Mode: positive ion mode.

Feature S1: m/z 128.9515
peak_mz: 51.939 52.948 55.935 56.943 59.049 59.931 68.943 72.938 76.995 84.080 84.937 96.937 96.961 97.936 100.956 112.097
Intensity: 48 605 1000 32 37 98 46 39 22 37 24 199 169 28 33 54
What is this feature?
Reads as inorganic or metal-containing ion.

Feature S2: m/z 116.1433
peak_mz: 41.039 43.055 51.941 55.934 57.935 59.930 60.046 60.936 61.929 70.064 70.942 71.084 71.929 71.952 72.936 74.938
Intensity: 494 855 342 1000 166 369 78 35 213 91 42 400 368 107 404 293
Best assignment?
The ion is C7H18N+. Much of the strong signal is not assigned to this ion.

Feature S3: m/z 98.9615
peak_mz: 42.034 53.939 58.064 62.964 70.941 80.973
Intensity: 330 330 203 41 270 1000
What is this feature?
Reads as inorganic or metal-containing ion.

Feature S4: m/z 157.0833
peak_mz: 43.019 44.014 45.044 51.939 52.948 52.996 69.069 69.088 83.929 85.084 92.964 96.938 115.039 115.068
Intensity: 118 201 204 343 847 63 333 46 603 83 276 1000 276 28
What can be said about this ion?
Reads as inorganic or metal-containing ion.

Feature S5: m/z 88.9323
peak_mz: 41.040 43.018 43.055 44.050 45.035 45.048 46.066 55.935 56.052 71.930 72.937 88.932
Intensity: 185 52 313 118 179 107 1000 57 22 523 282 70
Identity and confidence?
Probably not a sample metabolite as such: iron adduct ion, FeHO2+.

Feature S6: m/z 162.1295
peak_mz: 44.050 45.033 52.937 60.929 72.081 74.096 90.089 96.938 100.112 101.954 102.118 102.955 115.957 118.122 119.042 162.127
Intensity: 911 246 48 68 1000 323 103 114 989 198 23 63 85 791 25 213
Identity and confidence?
Low-mass fragments fit 100.112 C6H14N+, 74.096 C4H12N+, 72.081 C4H10N+, 44.050 C2H6N+.

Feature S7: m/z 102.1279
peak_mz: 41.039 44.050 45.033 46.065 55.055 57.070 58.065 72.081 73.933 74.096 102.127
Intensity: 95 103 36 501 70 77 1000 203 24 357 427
ion: [C3H5+ (C3H11N lost)] [C2H6N+ (C4H10 lost)] - [C2H8N+ (C4H8 lost)] [C4H7+ (C2H9N lost)] [C4H9+ (C2H7N lost)] [C3H8N+ (C3H8 lost)] [C4H10N+ (C2H6 lost)] - [C4H12N+ (C2H4 lost)] [precursor]
What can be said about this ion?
[M+H]+ of C6H15N, probably Triethylamine, CCN(CC)CC.
Structure candidates for C6H15N [M+H]+, most likely first: Triethylamine, CCN(CC)CC (0.80); not listed (0.20)

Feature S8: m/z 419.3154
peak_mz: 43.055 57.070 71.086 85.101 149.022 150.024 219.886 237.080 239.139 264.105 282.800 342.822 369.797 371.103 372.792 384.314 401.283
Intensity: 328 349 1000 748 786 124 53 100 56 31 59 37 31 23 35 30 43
ion: [C3H7+] [C4H9+] [C5H11+] [C6H13+] - - - - - - - - - - - - -
Which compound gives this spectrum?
Tentative composition C26H43O4+. This spectrum alone may not be enough to confirm it.

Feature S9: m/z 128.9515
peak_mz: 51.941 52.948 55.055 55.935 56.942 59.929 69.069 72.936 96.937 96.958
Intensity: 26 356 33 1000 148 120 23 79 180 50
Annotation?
Reads as inorganic or metal-containing ion.

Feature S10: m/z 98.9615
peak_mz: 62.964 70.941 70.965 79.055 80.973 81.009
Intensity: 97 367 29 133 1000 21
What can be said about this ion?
Reads as inorganic or metal-containing ion.

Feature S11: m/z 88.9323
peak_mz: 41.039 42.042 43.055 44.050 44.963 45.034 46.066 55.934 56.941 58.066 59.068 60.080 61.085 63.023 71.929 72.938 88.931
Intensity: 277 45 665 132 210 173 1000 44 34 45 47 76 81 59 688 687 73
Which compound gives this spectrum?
Probably not a sample metabolite as such: iron adduct ion, FeHO2+.

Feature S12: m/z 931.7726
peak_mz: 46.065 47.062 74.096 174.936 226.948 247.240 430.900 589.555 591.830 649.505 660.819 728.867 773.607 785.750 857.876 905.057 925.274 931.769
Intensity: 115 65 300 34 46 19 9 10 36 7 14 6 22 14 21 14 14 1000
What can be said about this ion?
Low-mass fragments fit 74.096 C4H12N+, 46.065 C2H8N+.

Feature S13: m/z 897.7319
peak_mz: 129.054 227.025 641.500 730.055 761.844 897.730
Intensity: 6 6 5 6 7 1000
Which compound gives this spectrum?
The ion is C55H102KO6+. This ion alone may not settle the call.

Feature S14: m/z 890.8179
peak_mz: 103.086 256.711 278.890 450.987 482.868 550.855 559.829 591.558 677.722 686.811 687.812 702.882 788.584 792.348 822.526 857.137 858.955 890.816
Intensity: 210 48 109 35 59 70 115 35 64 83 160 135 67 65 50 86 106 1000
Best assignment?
Tentative composition C56H108NO6+.

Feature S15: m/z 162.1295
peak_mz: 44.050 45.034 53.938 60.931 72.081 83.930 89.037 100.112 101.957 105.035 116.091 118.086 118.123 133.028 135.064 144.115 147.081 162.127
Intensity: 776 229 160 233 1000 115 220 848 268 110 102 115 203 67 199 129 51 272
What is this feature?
Low-mass fragments fit 100.112 C6H14N+, 72.081 C4H10N+.

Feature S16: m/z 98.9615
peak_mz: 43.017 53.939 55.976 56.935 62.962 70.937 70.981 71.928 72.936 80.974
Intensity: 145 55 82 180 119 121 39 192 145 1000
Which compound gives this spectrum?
Reads as inorganic or metal-containing ion. This scan alone may not settle the call.

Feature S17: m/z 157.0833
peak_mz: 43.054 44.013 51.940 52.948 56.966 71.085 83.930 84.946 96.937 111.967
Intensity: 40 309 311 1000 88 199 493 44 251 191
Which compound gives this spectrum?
Reads as inorganic or metal-containing ion.

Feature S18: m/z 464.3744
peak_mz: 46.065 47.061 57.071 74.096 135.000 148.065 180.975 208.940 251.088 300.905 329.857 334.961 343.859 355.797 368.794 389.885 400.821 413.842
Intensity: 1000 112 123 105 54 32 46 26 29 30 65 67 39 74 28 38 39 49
ion: [C2H8N+] - - [C4H12N+] - - - - - - - - - - - - - -
Which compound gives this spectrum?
Tentative composition C28H50NO4+.

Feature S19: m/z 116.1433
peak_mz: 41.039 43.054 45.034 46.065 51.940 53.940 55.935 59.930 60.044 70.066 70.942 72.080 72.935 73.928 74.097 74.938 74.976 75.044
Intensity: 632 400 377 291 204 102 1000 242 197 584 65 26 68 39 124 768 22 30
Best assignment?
Likely formula C7H17N ([M+H]+, ion C7H18N+). Much of the strong signal is not assigned to this ion.

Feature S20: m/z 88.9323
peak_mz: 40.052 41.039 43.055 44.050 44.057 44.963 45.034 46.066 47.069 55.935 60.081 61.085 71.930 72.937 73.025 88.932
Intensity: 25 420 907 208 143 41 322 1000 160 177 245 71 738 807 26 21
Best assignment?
Probably not a sample metabolite as such: iron adduct ion, FeHO2+.

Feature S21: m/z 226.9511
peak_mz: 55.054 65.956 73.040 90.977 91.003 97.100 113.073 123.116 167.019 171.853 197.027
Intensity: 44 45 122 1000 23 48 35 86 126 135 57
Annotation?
Unassigned.

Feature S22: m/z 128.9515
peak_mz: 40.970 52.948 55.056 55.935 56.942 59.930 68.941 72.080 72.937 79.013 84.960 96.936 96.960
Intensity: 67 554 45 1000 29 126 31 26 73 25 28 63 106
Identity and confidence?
Reads as inorganic or metal-containing ion.

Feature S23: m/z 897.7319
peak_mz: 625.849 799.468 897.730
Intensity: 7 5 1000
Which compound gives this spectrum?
The ion is C55H102KO6+. This ion alone may not settle the call.

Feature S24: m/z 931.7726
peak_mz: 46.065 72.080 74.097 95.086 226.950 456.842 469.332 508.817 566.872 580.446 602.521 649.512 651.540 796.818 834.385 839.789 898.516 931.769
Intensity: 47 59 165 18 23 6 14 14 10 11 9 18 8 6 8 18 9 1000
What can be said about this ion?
Low-mass fragments fit 95.086 C7H11+, 74.097 C4H12N+, 72.080 C4H10N+, 46.065 C2H8N+.

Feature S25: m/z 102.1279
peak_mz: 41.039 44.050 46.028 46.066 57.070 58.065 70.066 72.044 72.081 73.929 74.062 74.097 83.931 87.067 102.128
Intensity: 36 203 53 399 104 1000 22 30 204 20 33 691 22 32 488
ion: - [C2H6N+ (C4H10 lost)] - [C2H8N+ (C4H8 lost)] [C4H9+ (C2H7N lost)] [C3H8N+ (C3H8 lost)] - - [C4H10N+ (C2H6 lost)] - - [C4H12N+ (C2H4 lost)] - - [precursor]
What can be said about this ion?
[M+H]+ of C6H15N, probably Triethylamine, CCN(CC)CC.
Structure candidates for C6H15N [M+H]+, most likely first: Triethylamine, CCN(CC)CC (0.80); not listed (0.20)

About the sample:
Sample origin: Homo sapiens
Instrument: 6545 Q-TOF LC/MS
Study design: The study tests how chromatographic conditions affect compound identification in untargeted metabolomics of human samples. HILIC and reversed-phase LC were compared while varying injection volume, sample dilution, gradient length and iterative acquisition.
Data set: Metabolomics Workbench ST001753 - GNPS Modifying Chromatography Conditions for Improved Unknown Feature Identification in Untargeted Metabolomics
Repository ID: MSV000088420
